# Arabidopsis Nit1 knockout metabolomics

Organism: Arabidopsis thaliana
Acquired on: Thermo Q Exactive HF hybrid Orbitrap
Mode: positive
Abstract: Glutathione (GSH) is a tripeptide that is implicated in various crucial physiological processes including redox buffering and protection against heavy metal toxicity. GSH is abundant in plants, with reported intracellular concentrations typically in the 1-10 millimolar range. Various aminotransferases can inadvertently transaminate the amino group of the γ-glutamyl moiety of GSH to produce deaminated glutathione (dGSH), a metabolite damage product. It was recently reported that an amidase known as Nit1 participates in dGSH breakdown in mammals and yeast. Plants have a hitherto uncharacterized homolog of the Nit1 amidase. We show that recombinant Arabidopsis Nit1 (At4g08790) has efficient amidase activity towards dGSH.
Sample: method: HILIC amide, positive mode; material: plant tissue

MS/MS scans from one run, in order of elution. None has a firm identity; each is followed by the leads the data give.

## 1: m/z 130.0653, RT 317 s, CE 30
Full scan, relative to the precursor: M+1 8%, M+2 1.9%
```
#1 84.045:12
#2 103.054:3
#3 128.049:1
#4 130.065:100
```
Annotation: Tentative composition C9H8N+. May be an in-source fragment.

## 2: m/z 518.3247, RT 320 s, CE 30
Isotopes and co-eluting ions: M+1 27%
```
#1 86.097:9 C5H12N+
#2 125.000:4
#3 184.074:100 C5H15NO4P+
```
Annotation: Likely formula C26H48NO7P ([M+H]+, ion C26H49NO7P+). Class: Glycerophospholipids. (p = 0.77)

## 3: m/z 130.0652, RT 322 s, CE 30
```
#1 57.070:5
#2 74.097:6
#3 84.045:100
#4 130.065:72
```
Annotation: Tentative composition C9H8N+. A better scan would help confirm this. The spectrum may be mixed.

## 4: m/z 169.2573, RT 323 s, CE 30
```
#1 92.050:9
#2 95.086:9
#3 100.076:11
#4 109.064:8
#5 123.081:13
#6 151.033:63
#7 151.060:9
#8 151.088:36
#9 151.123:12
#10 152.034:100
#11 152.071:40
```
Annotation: Unassigned.

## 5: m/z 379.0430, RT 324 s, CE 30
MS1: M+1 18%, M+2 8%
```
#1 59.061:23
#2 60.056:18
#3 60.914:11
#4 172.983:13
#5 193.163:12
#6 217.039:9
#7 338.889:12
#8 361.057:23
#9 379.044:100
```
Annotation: The ion is C15H16KO9+. Another ion of the same compound would help confirm this.

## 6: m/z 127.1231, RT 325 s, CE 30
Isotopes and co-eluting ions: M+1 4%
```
#1 58.065:10 C3H8N+ (loss of C4H7N)
#2 84.081:100 C5H10N+ (loss of C2H5N)
#3 85.051:21
#4 109.076:5
#5 110.060:5
#6 127.123:5 precursor
```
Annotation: Likely formula C7H14N2 ([M+H]+, ion C7H15N2+). (p = 0.72)

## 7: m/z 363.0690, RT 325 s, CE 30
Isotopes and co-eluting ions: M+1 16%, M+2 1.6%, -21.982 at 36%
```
#1 119.049:4 C8H7O+
#2 147.044:8 C9H7O2+ coumaroyl acylium
#3 157.011:77 C4H6NaO5+
#4 175.039:32 C10H7O3+ (loss of C5H9NaO6)
#5 207.065:64 C11H11O4+ (*C(=O)C=Cc1cc(OC)c(O)c(OC)c1)
#6 229.047:100 C11H10NaO4+ (loss of C4H6O5)
#7 247.058:5 C11H12NaO5+ (loss of C4H4O4)
#8 363.069:45 precursor
```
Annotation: Likely Sinapoyl malate, COc1cc(C=CC(=O)OC(CC(=O)O)C(=O)O)cc(OC)c1O (C15H16O9, [M+Na]+). Class: Cinnamic acids and derivatives. (p = 0.83).
Candidates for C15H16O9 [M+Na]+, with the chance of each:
Sinapoyl malate, COc1cc(C=CC(=O)OC(CC(=O)O)C(=O)O)cc(OC)c1O (83%)
none of these (17%)

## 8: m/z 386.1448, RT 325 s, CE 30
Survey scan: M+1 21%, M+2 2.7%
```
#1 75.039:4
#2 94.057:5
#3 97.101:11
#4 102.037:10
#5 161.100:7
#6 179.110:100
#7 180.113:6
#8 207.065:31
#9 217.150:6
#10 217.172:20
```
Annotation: The ion is C17H24NO9+. A better scan would help confirm this. Much of the strong signal is not assigned to this ion.

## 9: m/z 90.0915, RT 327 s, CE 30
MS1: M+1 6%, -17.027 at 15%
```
#1 70.065:7
#2 72.081:100 C4H10N+ (loss of H2O)
#3 90.091:54 precursor
```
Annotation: Likely Dimethylethanolamine, CN(C)CCO (C4H11NO, [M+H]+). Class: Organonitrogen compounds. (p = 0.77).
Candidates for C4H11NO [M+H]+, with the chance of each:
Dimethylethanolamine, CN(C)CCO (77%)
none of these (23%)

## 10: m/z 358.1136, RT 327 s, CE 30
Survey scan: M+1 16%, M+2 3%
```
#1 119.049:4
#2 147.044:6 C9H7O2+
#3 175.039:30 C10H7O3+ (loss of C5H13NO6)
#4 207.065:100 C11H11O4+ (loss of C4H9NO5)
```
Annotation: Tentatively Sinapoyl malate, COc1cc(C=CC(=O)OC(CC(=O)O)C(=O)O)cc(OC)c1O (C15H16O9, [M+NH4]+). Class: Cinnamic acids and derivatives. (p = 0.55).
Candidates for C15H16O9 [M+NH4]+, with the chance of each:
Sinapoyl malate, COc1cc(C=CC(=O)OC(CC(=O)O)C(=O)O)cc(OC)c1O (55%)
none of these (45%)

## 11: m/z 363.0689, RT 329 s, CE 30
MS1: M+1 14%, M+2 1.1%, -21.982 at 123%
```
#1 119.049:4
#2 147.044:8 C9H7O2+ coumaroyl acylium
#3 157.011:80 C4H6NaO5+
#4 175.039:39 C10H7O3+ (loss of C5H9NaO6)
#5 207.065:76 C11H11O4+ (*C(=O)C=Cc1cc(OC)c(O)c(OC)c1)
#6 229.047:100 C11H10NaO4+ (loss of C4H6O5)
#7 247.058:5 C11H12NaO5+ (loss of C4H4O4)
#8 363.069:34 precursor
```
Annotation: Likely Sinapoyl malate, COc1cc(C=CC(=O)OC(CC(=O)O)C(=O)O)cc(OC)c1O (C15H16O9, [M+Na]+). Class: Cinnamic acids and derivatives. (p = 0.83).
Candidates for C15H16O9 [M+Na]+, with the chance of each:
Sinapoyl malate, COc1cc(C=CC(=O)OC(CC(=O)O)C(=O)O)cc(OC)c1O (83%)
none of these (17%)

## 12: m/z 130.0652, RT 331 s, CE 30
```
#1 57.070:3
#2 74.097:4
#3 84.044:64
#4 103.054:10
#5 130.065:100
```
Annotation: The ion is C9H8N+. May be an in-source fragment. The spectrum may be mixed.

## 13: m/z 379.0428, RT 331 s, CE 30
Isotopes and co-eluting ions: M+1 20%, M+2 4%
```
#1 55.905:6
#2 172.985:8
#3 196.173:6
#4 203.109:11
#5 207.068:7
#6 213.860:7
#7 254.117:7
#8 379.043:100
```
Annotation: The ion is C15H16KO9+. Another ion of the same compound would help confirm this.

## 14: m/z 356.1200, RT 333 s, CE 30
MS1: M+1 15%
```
#1 55.055:4
#2 69.070:17 C5H9+
#3 79.054:10 C6H7+
#4 80.983:9
#5 85.028:17 C4H5O2+
#6 96.081:100 C6H10N+
#7 97.028:5 C5H5O2+
#8 113.042:6 C6H9S+
#9 127.039:5 C6H7O3+
#10 145.050:7 C6H9O4+
#11 146.063:14 C6H12NOS+
#12 176.056:10 C7H14NS2+ (loss of C6H12O6)
#13 194.067:37 C7H16NOS2+ (*SC(CCCCCSC)=NO)
#14 214.239:5
```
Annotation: Likely 5-Methylthiopentyldesulfoglucosinolate, CSCCCCCC(=NO)SC1OC(CO)C(O)C(O)C1O (C13H25NO6S2, [M+H]+). Class: Organooxygen compounds. (p = 0.70).
Candidates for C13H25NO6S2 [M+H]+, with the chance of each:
5-Methylthiopentyldesulfoglucosinolate, CSCCCCCC(=NO)SC1OC(CO)C(O)C(O)C1O (70%)
C[S+]([O-])CCCCCC(=N)SC1OC(CO)C(O)C(O)C1O (4%)
none of these (26%)

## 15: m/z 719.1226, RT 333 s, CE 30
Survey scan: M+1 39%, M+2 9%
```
#1 184.074:3
#2 299.045:5
#3 379.043:100 C15H16KO9+
```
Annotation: Likely formula C30H32O18 ([M+K]+, ion C30H32KO18+). Another ion of the same compound would help confirm this. (p = 0.81)

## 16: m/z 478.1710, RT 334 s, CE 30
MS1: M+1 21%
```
#1 121.065:100 C8H9O+
#2 138.092:46 C8H12NO+
#3 316.090:4
#4 337.274:15
```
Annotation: Tentative composition C23H28NO10+. (p = 0.58)

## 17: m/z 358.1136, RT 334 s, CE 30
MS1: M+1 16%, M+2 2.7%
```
#1 119.049:5 C8H7O+
#2 147.044:7 C9H7O2+
#3 175.039:35 C10H7O3+ (loss of C5H13NO6)
#4 207.065:100 C11H11O4+ (loss of C4H9NO5)
```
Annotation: Tentatively Sinapoyl malate, COc1cc(C=CC(=O)OC(CC(=O)O)C(=O)O)cc(OC)c1O (C15H16O9, [M+NH4]+). Class: Cinnamic acids and derivatives. (p = 0.55).
Candidates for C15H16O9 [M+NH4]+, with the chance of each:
Sinapoyl malate, COc1cc(C=CC(=O)OC(CC(=O)O)C(=O)O)cc(OC)c1O (55%)
none of these (45%)

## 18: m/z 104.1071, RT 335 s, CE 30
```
#1 58.065:3 C3H8N+ dimethyliminium
#2 60.081:29 C3H10N+ protonated trimethylamine
#3 62.929:11
#4 86.096:1 C5H12N+ (loss of H2O)
#5 104.107:100 precursor
```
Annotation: Likely Choline, C[N+](C)(C)CCO (C5H14NO, [M]+). Class: Organonitrogen compounds. (p = 0.90).
Candidates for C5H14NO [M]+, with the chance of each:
Choline, C[N+](C)(C)CCO (90%)
none of these (10%)

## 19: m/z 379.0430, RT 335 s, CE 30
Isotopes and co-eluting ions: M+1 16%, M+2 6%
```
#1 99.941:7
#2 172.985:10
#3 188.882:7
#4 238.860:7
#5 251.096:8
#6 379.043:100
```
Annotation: The ion is C15H16KO9+. Another ion of the same compound would help confirm this.

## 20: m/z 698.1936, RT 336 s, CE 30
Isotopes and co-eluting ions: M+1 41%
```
#1 175.039:14 C10H7O3+
#2 207.065:100 C11H11O4+
```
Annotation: Likely formula C30H32O18 ([M+NH4]+, ion C30H36NO18+). (p = 0.87)

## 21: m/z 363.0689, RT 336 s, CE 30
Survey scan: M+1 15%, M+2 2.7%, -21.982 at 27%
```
#1 119.049:3
#2 147.044:6 C9H7O2+ coumaroyl acylium
#3 157.011:76 C4H6NaO5+
#4 175.039:28 C10H7O3+ (loss of C5H9NaO6)
#5 207.065:63 C11H11O4+ (*C(=O)C=Cc1cc(OC)c(O)c(OC)c1)
#6 229.047:100 C11H10NaO4+ (loss of C4H6O5)
#7 247.058:6 C11H12NaO5+ (loss of C4H4O4)
#8 363.069:41 precursor
```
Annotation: Likely Sinapoyl malate, COc1cc(C=CC(=O)OC(CC(=O)O)C(=O)O)cc(OC)c1O (C15H16O9, [M+Na]+). Class: Cinnamic acids and derivatives. (p = 0.83).
Candidates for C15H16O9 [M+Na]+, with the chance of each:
Sinapoyl malate, COc1cc(C=CC(=O)OC(CC(=O)O)C(=O)O)cc(OC)c1O (83%)
none of these (17%)

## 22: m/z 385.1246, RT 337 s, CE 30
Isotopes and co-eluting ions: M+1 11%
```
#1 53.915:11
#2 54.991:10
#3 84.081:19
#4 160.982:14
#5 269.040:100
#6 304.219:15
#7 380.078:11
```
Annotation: Small ions: 84.081 C5H10N+. Candidate ion formulas, none certain: C16H21N2O9+, score 0.33.

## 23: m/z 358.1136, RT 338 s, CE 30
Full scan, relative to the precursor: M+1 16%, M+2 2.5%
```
#1 119.049:3
#2 147.044:5 C9H7O2+
#3 175.039:29 C10H7O3+ (loss of C5H13NO6)
#4 207.065:100 C11H11O4+ (loss of C4H9NO5)
```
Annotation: Tentatively Sinapoyl malate, COc1cc(C=CC(=O)OC(CC(=O)O)C(=O)O)cc(OC)c1O (C15H16O9, [M+NH4]+). Class: Cinnamic acids and derivatives. (p = 0.55).
Candidates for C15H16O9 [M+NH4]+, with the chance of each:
Sinapoyl malate, COc1cc(C=CC(=O)OC(CC(=O)O)C(=O)O)cc(OC)c1O (55%)
none of these (45%)

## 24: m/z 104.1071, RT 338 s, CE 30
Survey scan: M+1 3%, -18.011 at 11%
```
#1 58.066:4 C3H8N+ (loss of C2H6O)
#2 60.081:26 C3H10N+ (loss of C2H4O)
#3 62.929:12
#4 86.097:1
#5 104.107:100 precursor
```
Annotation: Likely Choline, C[N+](C)(C)CCO or a close isomer (C5H14NO, [M]+). Class: Organonitrogen compounds. (p = 0.83).
Candidates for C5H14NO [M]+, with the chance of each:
Choline, C[N+](C)(C)CCO (46%)
none of these (54%)

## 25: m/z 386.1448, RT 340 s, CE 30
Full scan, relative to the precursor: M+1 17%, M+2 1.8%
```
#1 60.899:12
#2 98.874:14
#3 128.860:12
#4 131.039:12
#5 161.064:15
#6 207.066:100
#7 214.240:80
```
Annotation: Tentative composition C17H24NO9+. Much of the strong signal is not assigned to this ion.

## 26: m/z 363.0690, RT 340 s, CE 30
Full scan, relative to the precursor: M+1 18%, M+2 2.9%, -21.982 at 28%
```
#1 119.049:5 C8H7O+
#2 147.044:7 C9H7O2+ coumaroyl acylium
#3 157.011:78 C4H6NaO5+
#4 175.039:39 C10H7O3+ (loss of C5H9NaO6)
#5 207.065:69 C11H11O4+ (*C(=O)C=Cc1cc(OC)c(O)c(OC)c1)
#6 229.047:100 C11H10NaO4+ (loss of C4H6O5)
#7 247.058:6 C11H12NaO5+ (loss of C4H4O4)
#8 363.068:39 precursor
```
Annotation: Likely Sinapoyl malate, COc1cc(C=CC(=O)OC(CC(=O)O)C(=O)O)cc(OC)c1O (C15H16O9, [M+Na]+). Class: Cinnamic acids and derivatives. (p = 0.83).
Candidates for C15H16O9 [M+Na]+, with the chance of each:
Sinapoyl malate, COc1cc(C=CC(=O)OC(CC(=O)O)C(=O)O)cc(OC)c1O (83%)
none of these (17%)

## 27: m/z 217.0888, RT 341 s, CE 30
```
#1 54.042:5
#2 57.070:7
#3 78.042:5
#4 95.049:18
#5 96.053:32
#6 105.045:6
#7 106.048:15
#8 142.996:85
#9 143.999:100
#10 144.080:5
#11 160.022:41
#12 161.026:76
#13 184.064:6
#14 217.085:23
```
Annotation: Reads as magnesium adduct ion (MgC4H16N3O4Na+). (p = 0.55)

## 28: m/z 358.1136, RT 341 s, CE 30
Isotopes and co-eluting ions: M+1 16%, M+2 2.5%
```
#1 119.049:4 C8H7O+
#2 147.044:7 C9H7O2+
#3 175.039:34 C10H7O3+ (loss of C5H13NO6)
#4 207.065:100 C11H11O4+ (loss of C4H9NO5)
```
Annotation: Tentatively Sinapoyl malate, COc1cc(C=CC(=O)OC(CC(=O)O)C(=O)O)cc(OC)c1O (C15H16O9, [M+NH4]+). Class: Cinnamic acids and derivatives. (p = 0.55).
Candidates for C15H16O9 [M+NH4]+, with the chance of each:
Sinapoyl malate, COc1cc(C=CC(=O)OC(CC(=O)O)C(=O)O)cc(OC)c1O (55%)
none of these (45%)

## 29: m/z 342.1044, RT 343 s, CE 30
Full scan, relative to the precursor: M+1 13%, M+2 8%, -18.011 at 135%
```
#1 55.055:6 C4H7+
#2 80.050:8 C5H6N+
#3 82.065:24 C5H8N+
#4 83.073:5
#5 85.029:29 C4H5O2+
#6 87.026:31 C4H7S+
#7 97.029:7 C5H5O2+
#8 100.076:6 C5H10NO+
#9 114.037:22 C5H8NS+
#10 127.039:7 C6H7O3+
#11 132.048:100 C5H10NOS+
#12 145.050:9 C6H9O4+ (loss of C6H15NO2S2)
#13 162.041:15 C6H12NS2+ (loss of C6H12O6)
#14 180.051:47 C6H14NOS2+ (loss of C6H10O5)
```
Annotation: Tentatively 4-(methylthio)butyldesulfoglucosinolate, CSCCCCC(=NO)SC1OC(CO)C(O)C(O)C1O (C12H23NO6S2, [M+H]+). Class: Organooxygen compounds. (p = 0.67).
Candidates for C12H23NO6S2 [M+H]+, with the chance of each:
4-(methylthio)butyldesulfoglucosinolate, CSCCCCC(=NO)SC1OC(CO)C(O)C(O)C1O (67%)
none of these (33%)
